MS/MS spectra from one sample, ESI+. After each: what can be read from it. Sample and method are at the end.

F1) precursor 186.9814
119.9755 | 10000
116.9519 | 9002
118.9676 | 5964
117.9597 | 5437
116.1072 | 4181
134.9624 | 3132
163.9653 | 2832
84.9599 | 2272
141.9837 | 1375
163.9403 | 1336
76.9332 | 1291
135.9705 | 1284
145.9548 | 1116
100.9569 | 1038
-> Likely inorganic or metal-containing ion. RT = 4.9 min

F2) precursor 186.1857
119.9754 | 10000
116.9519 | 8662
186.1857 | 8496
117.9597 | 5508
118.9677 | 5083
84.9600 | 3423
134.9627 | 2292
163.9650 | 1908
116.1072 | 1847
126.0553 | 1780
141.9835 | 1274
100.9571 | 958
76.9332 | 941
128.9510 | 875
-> Likely formula C11H23NO ([M+H]+, ion C11H24NO+). Some main peaks are unassigned, so the spectrum may be mixed. RT = 5.0 min

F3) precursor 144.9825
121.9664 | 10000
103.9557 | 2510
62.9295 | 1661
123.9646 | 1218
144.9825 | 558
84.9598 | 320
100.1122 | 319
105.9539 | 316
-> Likely inorganic or metal-containing ion. RT = 5.0 min

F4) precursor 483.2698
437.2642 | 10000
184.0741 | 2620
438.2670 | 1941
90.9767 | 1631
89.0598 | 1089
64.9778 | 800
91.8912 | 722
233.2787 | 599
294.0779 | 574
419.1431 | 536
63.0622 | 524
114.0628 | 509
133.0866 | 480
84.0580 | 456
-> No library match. No formula scored well. Neutral losses: CH2O2 to 437.2642. By mass alone: 89.0598 C4H9O2+. RT = 5.0 min

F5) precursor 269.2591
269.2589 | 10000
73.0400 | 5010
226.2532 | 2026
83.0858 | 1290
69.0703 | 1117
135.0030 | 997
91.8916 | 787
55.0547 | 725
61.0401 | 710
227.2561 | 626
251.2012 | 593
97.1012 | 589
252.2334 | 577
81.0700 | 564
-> Likely formula C16H32N2O ([M+H]+, ion C16H33N2O+). RT = 5.0 min.
Fragment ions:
  269.2589 = precursor
  252.2334 = C16H30NO+
  226.2532 = C15H32N+
  97.1012 = C7H13+
  83.0858 = C6H11+
  81.0700 = C6H9+
  73.0400 = C2H5N2O+
  69.0703 = C5H9+
  55.0547 = C4H7+

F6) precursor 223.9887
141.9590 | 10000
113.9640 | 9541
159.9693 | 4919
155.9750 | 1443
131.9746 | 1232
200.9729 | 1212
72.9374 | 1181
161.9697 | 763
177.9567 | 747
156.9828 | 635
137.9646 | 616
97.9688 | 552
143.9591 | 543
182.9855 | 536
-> Likely inorganic or metal-containing ion. RT = 5.0 min

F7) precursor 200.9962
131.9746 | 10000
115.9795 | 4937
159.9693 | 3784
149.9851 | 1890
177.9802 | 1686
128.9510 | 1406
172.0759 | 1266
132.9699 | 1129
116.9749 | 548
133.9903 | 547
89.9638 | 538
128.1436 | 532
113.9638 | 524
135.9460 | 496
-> Likely inorganic or metal-containing ion. RT = 5.0 min

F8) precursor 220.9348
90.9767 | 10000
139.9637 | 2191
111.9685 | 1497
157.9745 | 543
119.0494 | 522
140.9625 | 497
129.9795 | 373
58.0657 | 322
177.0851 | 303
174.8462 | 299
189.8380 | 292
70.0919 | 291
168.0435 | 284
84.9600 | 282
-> Likely inorganic or metal-containing ion. RT = 5.0 min

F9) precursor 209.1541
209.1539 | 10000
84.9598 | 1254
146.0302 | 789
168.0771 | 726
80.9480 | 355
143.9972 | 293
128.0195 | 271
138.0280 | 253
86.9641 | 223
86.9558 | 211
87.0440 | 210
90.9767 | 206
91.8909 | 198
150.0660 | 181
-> Tentative composition C13H21O2+. The call may need more than this one scan. RT = 5.0 min

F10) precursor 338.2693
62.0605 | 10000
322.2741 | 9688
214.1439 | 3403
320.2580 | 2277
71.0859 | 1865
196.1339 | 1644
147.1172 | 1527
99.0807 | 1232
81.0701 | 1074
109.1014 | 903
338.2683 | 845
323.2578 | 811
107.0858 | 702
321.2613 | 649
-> Tentatively the lipid NAE 18:3;O (C20H35NO3, [M+H]+). RT = 5.0 min.
Fragment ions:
  338.2683 = precursor
  320.2580 = C20H34NO2+
  214.1439 = C11H20NO3+
  196.1339 = C11H18NO2+
  147.1172 = C11H15+
  109.1014 = C8H13+
  107.0858 = C8H11+
  99.0807 = C6H11O+
  81.0701 = C6H9+
  71.0859 = C5H11+
  62.0605 = C2H8NO+

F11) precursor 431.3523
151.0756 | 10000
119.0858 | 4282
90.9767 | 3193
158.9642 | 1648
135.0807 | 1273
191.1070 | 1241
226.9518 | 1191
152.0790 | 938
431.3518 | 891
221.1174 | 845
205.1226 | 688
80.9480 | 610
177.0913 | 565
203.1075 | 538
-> Likely formula C28H46O3 ([M+H]+, ion C28H47O3+). Likely class: Prenol lipids. RT = 5.0 min.
Fragment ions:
  431.3518 = precursor
  221.1174 = C13H17O3+
  205.1226 = C13H17O2+
  203.1075 = C13H15O2+
  191.1070 = C12H15O2+
  177.0913 = C11H13O2+
  151.0756 = C9H11O2+
  135.0807 = C9H11O+
  119.0858 = C9H11+

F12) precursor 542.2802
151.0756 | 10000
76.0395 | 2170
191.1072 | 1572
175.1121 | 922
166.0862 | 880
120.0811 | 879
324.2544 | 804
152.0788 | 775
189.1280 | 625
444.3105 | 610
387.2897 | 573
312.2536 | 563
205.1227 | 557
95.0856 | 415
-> Tentative composition C27H44NO8S+. RT = 5.0 min.
Fragment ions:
  444.3105 = C27H42NO4+
  387.2897 = C25H39O3+
  324.2544 = C19H34NO3+
  312.2536 = C18H34NO3+
  205.1227 = C13H17O2+
  191.1072 = C12H15O2+
  189.1280 = C13H17O+
  175.1121 = C12H15O+
  166.0862 = C9H12NO2+
  151.0756 = C9H11O2+
  120.0811 = C8H10N+
  95.0856 = C7H11+
  76.0395 = C2H6NO2+

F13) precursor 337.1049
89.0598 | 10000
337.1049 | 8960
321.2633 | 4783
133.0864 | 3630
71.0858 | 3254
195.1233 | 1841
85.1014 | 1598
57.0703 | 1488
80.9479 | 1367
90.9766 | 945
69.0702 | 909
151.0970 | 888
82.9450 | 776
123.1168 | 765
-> [M+Na]+ of C18H18O5, probably Diethylene glycol dibenzoate, O=C(OCCOCCOC(=O)c1ccccc1)c1ccccc1. This ion alone may not settle the call. RT = 5.1 min.
Fragment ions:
  337.1049 = precursor
  85.1014 = C6H13+
  71.0858 = C5H11+
  69.0702 = C5H9+
  57.0703 = C4H9+

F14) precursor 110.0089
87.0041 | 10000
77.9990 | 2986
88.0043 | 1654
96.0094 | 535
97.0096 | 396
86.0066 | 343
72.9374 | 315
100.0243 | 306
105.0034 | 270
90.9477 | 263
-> Likely magnesium adduct ion: MgC3H4NO2+. RT = 5.1 min

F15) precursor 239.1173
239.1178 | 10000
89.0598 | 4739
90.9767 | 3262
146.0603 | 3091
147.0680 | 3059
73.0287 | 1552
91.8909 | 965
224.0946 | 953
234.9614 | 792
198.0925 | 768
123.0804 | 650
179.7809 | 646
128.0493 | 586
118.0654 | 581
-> Tentative composition C15H15N2O+. The call may need more than this one scan. RT = 5.1 min

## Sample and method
Organism or sample type: Homo sapiens
MS platform: Q Exactive
Study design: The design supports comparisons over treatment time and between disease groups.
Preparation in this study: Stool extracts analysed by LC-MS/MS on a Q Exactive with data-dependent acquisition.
Material: feces
Time: week 0
Clinical group: Crohn's disease
Study: Untargeted Metabolomics Samples UCSD
